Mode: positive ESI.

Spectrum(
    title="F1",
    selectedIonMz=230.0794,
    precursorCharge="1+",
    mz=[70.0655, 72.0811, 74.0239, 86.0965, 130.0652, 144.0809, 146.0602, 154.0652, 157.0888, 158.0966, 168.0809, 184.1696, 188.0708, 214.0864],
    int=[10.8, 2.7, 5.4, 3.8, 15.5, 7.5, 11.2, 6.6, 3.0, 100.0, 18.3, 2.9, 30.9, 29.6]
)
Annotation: Low-mass fragments fit 158.0966 C11H12N+, 144.0809 C10H10N+, 130.0652 C9H8N+, 74.0239 C2H4NO2+, 70.0655 C4H8N+. Possible markers: 130.0652 (indole methylene). Eluted at 2.0 min.

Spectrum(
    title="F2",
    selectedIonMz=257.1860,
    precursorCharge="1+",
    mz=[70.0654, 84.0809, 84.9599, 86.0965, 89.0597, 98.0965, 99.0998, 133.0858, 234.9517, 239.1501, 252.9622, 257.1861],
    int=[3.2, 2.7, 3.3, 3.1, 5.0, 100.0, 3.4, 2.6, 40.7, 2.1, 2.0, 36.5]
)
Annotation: Best ion formula, uncertain: C13H25N2O3+. Eluted at 2.0 min.
Peak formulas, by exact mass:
m/z 257.1861 C13H25N2O3+ (precursor)
m/z 98.0965 C6H12N+

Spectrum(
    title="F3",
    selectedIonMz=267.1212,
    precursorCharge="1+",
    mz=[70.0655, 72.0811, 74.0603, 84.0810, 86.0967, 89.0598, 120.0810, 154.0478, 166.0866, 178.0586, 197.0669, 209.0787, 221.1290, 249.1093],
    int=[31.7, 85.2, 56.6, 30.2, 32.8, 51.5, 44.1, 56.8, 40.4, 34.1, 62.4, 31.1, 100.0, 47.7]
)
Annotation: Low-mass fragments fit 120.0810 C8H10N+, 89.0598 C4H9O2+, 86.0967 C5H12N+, 84.0810 C5H10N+, 74.0603 C3H8NO+, 72.0811 C4H10N+, 70.0655 C4H8N+. Possible markers: 120.0810 (phenylalanine immonium), 89.0598 (polyethylene glycol unit), 86.0967 (leucine or isoleucine immonium). Eluted at 1.9 min.

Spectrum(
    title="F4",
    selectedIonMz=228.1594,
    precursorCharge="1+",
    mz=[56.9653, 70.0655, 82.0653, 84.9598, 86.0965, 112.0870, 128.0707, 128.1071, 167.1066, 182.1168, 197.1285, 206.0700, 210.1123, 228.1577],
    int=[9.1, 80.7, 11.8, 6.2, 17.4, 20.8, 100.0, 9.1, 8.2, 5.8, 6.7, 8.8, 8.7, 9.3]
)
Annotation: Likely formula C12H21NO3 ([M+H]+, ion C12H22NO3+). Eluted at 2.0 min.
Peak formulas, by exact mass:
m/z 228.1577 C12H22NO3+ (precursor)
m/z 182.1168 C10H16NO2+ loss of C2H6O
m/z 167.1066 C10H15O2+ loss of C2H7NO
m/z 128.1071 C7H14NO+
m/z 128.0707 C6H10NO2+
m/z 86.0965 C5H12N+
m/z 82.0653 C5H8N+
m/z 70.0655 C4H8N+

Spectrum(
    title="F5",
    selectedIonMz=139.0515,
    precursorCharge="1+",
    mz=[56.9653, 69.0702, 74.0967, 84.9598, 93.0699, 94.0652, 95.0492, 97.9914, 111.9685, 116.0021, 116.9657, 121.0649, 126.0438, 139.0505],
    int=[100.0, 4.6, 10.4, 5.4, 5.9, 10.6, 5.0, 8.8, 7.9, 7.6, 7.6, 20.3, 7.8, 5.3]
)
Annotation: Not annotated. Eluted at 1.9 min.

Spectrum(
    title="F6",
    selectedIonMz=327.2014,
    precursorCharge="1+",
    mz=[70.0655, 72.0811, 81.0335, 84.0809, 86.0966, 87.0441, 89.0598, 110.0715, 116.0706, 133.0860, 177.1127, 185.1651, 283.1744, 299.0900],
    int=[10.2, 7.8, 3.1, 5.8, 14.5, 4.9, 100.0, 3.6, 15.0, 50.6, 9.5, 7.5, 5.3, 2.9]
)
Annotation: Low-mass fragments fit 116.0706 C5H10NO2+, 89.0598 C4H9O2+, 86.0966 C5H12N+, 84.0809 C5H10N+, 72.0811 C4H10N+, 70.0655 C4H8N+. Possible markers: 89.0598 (polyethylene glycol unit). Eluted at 2.0 min.

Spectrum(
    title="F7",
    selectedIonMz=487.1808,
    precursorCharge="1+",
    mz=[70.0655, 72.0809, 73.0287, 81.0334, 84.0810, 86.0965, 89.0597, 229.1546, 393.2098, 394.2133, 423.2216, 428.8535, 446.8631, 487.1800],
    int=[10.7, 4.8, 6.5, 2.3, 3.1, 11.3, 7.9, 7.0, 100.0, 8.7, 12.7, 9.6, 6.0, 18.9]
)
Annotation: Low-mass fragments fit 89.0597 C4H9O2+, 86.0965 C5H12N+, 73.0287 C3H5O2+, 70.0655 C4H8N+. Eluted at 2.0 min.

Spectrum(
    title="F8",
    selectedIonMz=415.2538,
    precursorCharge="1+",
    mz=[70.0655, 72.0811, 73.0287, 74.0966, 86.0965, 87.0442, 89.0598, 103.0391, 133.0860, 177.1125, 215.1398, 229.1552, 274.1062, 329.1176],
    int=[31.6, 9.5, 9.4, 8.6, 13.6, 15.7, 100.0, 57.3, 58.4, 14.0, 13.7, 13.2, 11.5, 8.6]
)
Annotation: Low-mass fragments fit 103.0391 C4H7O3+, 89.0598 C4H9O2+, 87.0442 C4H7O2+, 86.0965 C5H12N+, 74.0966 C4H12N+, 73.0287 C3H5O2+, 72.0811 C4H10N+, 70.0655 C4H8N+. Possible markers: 89.0598 (polyethylene glycol unit), 70.0655 (proline immonium). Eluted at 1.9 min.

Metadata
Organism: Homo sapiens
Instrument: Q Exactive
Study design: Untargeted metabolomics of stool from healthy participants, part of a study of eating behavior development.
Run details: method: C18 RP-UHPLC, Q Exactive, positive mode; clinical group: healthy; material: stool; extract: ethanol-water (9:1)
Dataset: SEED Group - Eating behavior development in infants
Keywords: Metabolomics
